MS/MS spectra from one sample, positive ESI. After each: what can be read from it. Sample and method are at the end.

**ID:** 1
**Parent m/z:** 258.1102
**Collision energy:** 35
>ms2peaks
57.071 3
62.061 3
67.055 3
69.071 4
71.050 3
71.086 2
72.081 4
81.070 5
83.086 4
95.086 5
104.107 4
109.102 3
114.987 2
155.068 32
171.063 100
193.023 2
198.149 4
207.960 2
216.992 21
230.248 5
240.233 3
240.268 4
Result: Tentative composition C8H21NO6P+. The call may need more than this one scan. Much of the strong signal is not assigned to this ion. The spectrum may be mixed. Eluted at 2 s.

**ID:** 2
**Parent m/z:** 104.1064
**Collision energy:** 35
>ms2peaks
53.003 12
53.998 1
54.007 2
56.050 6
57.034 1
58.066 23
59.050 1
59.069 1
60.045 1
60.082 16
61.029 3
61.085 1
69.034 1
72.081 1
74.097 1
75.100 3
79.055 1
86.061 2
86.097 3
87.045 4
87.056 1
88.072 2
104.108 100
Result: Tentative composition C5H14NO+. The call may need more than this one scan. The spectrum may be mixed. Eluted at 4 s.

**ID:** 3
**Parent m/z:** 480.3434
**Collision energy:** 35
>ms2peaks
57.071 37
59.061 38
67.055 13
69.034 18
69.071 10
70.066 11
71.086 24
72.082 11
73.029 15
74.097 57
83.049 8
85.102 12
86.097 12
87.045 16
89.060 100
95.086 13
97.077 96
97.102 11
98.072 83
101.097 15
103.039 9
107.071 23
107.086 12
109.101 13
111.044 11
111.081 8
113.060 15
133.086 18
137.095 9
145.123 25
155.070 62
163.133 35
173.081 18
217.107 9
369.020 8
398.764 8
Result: Low-mass fragments fit 163.133 C8H19O3+, 155.070 C8H11O3+, 145.123 C8H17O2+, 133.086 C6H13O3+, 113.060 C6H9O2+, 111.044 C6H7O2+, 109.101 C8H13+, 107.086 C8H11+, 107.071 C4H11O3+, 103.039 C4H7O3+, 101.097 C6H13O+, 97.102 C7H13+, 89.060 C4H9O2+, 87.045 C4H7O2+, 86.097 C5H12N+, 85.102 C6H13+, 83.049 C5H7O+, 73.029 C3H5O2+, 69.071 C5H9+. Often a marker: 133.086 (polyethylene glycol unit), 89.060 (polyethylene glycol unit); isomers are possible. Formula: undetermined. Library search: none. Eluted at 6 s.

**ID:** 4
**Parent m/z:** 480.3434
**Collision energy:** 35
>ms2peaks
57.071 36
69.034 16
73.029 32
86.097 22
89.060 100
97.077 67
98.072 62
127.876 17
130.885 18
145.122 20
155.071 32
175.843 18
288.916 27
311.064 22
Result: Low-mass fragments fit 155.071 C8H11O3+, 145.122 C8H17O2+, 97.077 C5H9N2+, 89.060 C4H9O2+, 86.097 C5H12N+. Often a marker: 89.060 (polyethylene glycol unit), 86.097 (leucine or isoleucine immonium); isomers are possible. Tentative formulas, best first: C26H46N3O5+ 0.13. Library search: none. Eluted at 13 s.

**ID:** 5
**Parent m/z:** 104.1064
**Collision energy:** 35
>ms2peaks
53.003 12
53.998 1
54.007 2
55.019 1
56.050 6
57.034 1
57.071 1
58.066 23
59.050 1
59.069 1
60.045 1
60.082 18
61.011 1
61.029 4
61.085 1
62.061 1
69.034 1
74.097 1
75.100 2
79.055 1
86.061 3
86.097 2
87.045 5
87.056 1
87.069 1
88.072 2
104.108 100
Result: Composition C5H14NO+; not identified further. A better scan would help confirm this. The spectrum may be mixed. Eluted at 19 s.

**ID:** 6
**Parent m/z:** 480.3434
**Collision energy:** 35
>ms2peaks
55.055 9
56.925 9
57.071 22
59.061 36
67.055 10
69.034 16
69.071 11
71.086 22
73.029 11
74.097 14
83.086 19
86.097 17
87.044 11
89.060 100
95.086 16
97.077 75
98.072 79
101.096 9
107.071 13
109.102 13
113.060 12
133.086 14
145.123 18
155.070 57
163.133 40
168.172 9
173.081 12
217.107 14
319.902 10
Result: Low-mass fragments fit 163.133 C8H19O3+, 155.070 C8H11O3+, 145.123 C8H17O2+, 133.086 C6H13O3+, 113.060 C6H9O2+, 109.102 C8H13+, 101.096 C6H13O+, 97.077 C5H9N2+, 95.086 C7H11+, 87.044 C4H7O2+, 86.097 C5H12N+, 83.086 C6H11+, 74.097 C4H12N+. Often a marker: 86.097 (leucine or isoleucine immonium); isomers are possible. Formula: undetermined. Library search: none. Eluted at 21 s.

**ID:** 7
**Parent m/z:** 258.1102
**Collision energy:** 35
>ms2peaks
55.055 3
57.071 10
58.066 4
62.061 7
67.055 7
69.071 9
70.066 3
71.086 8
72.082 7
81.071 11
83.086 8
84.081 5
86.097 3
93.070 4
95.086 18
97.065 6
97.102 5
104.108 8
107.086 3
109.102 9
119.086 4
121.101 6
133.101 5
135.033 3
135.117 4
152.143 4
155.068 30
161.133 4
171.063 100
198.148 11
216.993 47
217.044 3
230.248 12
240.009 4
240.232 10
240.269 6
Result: Composition C8H21NO6P+; not identified further. A better scan would help confirm this. Much of the strong signal is not assigned to this ion. Eluted at 24 s.

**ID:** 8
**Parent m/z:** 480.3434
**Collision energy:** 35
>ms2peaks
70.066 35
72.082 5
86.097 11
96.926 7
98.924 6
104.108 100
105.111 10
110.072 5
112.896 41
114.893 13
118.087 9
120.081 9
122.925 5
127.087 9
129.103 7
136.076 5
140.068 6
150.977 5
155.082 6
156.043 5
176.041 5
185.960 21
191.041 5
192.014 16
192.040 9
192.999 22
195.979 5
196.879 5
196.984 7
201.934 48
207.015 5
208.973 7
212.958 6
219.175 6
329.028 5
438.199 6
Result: Tentative composition C24H51NO6P+. A better scan would help confirm this. Eluted at 35 s.

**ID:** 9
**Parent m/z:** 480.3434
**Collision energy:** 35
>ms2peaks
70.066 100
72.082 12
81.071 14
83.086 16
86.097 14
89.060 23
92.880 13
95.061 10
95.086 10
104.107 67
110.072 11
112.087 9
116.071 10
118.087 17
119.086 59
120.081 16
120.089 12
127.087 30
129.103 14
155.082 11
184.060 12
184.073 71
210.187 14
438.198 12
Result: Probably LPC O-16:1, C24H50NO6P, as [M+H]+. (p = 0.80). Eluted at 42 s.
Annotated peaks: 70.066 = C4H8N+ | 72.082 = C4H10N+ | 81.071 = C6H9+ | 83.086 = C6H11+ | 86.097 = C5H12N+ | 95.086 = C7H11+ | 104.107 = C5H14NO+ | 116.071 = C5H10NO2+ | 118.087 = C5H12NO2+ | 119.086 = C9H11+ | 120.081 = C8H10N+ | 155.082 = C5H16O3P+ | 184.073 = C5H15NO4P+

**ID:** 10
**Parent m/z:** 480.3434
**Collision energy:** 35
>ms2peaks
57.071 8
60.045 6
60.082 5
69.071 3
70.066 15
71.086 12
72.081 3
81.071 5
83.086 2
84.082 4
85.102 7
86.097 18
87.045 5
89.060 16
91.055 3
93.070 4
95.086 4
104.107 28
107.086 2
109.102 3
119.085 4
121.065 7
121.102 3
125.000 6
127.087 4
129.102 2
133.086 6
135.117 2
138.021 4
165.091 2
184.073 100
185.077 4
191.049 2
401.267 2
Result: A weak lead: LPC O-16:1, C24H50NO6P, [M+H]+. (p = 0.54). Eluted at 49 s.
Annotated peaks: 60.045 = C2H6NO+ | 70.066 = C4H8N+ | 71.086 = C5H11+ | 81.071 = C6H9+ | 85.102 = C6H13+ | 86.097 = C5H12N+ | 87.045 = C4H7O2+ | 104.107 = C5H14NO+ | 119.085 = C9H11+ | 121.065 = C8H9O+ | 125.000 = C2H6O4P+ | 184.073 = C5H15NO4P+

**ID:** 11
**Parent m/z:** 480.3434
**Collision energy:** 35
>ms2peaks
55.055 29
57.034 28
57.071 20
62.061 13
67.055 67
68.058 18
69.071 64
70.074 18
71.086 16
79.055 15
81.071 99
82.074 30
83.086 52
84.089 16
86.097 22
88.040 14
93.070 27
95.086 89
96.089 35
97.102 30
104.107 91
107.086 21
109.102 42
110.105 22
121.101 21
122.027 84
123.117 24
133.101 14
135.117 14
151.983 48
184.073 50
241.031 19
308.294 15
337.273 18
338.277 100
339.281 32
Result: Likely formula C24H50NO6P ([M+H]+, ion C24H51NO6P+). Likely class: Glycerophospholipids. (p = 0.82). Eluted at 56 s.
Annotated peaks: 57.071 = C4H9+ | 62.061 = C2H8NO+ | 67.055 = C5H7+ | 69.071 = C5H9+ | 71.086 = C5H11+ | 79.055 = C6H7+ | 81.071 = C6H9+ | 83.086 = C6H11+ | 86.097 = C5H12N+ | 88.040 = C3H6NO2+ | 93.070 = C7H9+ | 95.086 = C7H11+ | 97.102 = C7H13+ | 104.107 = C5H14NO+ | 107.086 = C8H11+ | 109.102 = C8H13+ | 121.101 = C9H13+ | 123.117 = C9H15+ | 133.101 = C10H13+ | 135.117 = C10H15+ | 184.073 = C5H15NO4P+ | 308.294 = C20H38NO+ loss of C4H13O5P | 337.273 = C21H37O3+ loss of C3H14NO3P

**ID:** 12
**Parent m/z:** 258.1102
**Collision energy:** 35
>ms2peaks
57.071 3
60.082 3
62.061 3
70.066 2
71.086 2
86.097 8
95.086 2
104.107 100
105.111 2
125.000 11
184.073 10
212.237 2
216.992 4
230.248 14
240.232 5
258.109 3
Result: Tentative composition C8H21NO6P+. The call may need more than this one scan. (p = 0.79). Eluted at 60 s.
Annotated peaks: 86.097 = C5H12N+ loss of C3H9O6P | 104.107 = C5H14NO+ loss of C3H7O5P | 125.000 = C2H6O4P+ loss of C6H15NO2 | 184.073 = C5H15NO4P+ loss of C3H6O2 | 258.109 = C8H21NO6P+ precursor

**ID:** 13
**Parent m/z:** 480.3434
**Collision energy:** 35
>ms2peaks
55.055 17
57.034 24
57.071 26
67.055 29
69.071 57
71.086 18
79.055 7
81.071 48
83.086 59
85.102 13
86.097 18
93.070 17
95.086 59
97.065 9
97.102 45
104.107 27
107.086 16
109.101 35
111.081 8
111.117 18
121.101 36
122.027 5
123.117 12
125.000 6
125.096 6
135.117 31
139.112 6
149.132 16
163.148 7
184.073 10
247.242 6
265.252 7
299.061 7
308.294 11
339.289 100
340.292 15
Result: Probably LPE O-19:1, C24H50NO6P, as [M+H]+. (p = 0.75) The spectrum may be mixed. Eluted at 64 s.
Annotated peaks: 55.055 = C4H7+ | 57.034 = C3H5O+ | 57.071 = C4H9+ | 67.055 = C5H7+ | 69.071 = C5H9+ | 71.086 = C5H11+ | 79.055 = C6H7+ | 81.071 = C6H9+ | 83.086 = C6H11+ | 85.102 = C6H13+ | 86.097 = C5H12N+ | 93.070 = C7H9+ | 95.086 = C7H11+ | 97.065 = C6H9O+ | 97.102 = C7H13+ | 104.107 = C5H14NO+ | 107.086 = C8H11+ | 109.101 = C8H13+ | 111.081 = C7H11O+ | 111.117 = C8H15+ | 121.101 = C9H13+ | 123.117 = C9H15+ | 125.000 = C2H6O4P+ | 125.096 = C8H13O+ | 135.117 = C10H15+ | 139.112 = C9H15O+ | 149.132 = C11H17+ | 163.148 = C12H19+ | 184.073 = C5H15NO4P+ | 247.242 = C18H31+ | 265.252 = C18H33O+ | 308.294 = C20H38NO+ loss of C4H13O5P | 339.289 = C21H39O3+ loss of C3H12NO3P

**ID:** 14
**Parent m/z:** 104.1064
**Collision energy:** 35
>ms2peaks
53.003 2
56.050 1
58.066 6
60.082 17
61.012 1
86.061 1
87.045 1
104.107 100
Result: Composition C5H14NO+; not identified further. Possibly formed in the source. Eluted at 69 s.

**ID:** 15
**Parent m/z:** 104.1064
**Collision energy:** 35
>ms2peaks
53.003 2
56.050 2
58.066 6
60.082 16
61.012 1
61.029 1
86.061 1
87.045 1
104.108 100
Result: [M]+ of C5H14NO; best candidate, uncertain: Choline, C[N+](C)(C)CCO. The call may need more than this one scan. (p = 0.52). Eluted at 76 s.
Annotated peaks: 56.050 = C3H6N+ loss of C2H8O | 58.066 = C3H8N+ loss of C2H6O | 60.082 = C3H10N+ loss of C2H4O | 104.108 = C5H14NO+ precursor
Structure candidates for C5H14NO [M]+, most likely first: Choline, C[N+](C)(C)CCO 0.52 | not listed 0.48

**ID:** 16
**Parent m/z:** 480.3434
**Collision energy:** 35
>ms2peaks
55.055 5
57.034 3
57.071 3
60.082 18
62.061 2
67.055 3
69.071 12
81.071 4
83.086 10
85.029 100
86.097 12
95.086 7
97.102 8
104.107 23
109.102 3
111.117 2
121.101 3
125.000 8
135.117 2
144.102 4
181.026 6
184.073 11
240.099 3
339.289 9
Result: Likely formula C24H50NO6P ([M+H]+, ion C24H51NO6P+). Likely class: Glycerophospholipids. A better scan would help confirm this. (p = 0.92) The spectrum may be mixed. Eluted at 85 s.
Annotated peaks: 60.082 = C3H10N+ | 69.071 = C5H9+ | 81.071 = C6H9+ | 83.086 = C6H11+ | 85.029 = C4H5O2+ | 86.097 = C5H12N+ | 95.086 = C7H11+ | 97.102 = C7H13+ | 104.107 = C5H14NO+ | 125.000 = C2H6O4P+ | 144.102 = C7H14NO2+ | 181.026 = C5H10O5P+ | 184.073 = C5H15NO4P+ | 339.289 = C21H39O3+ loss of C3H12NO3P

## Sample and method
Source: Homo sapiens
Instrument: Thermo LTQ XL
Clinical group: squamous cell carcinoma
Material: lung tissue
Run details: chromatography: Reversed phase; ACQUITY UPLC BEH C18 (50 x 2.1mm,1.7um); tissue type: squtumor
Dataset: Tissue Lipidomic Profiling for Detection of Non-Small Cell Lung Cancer
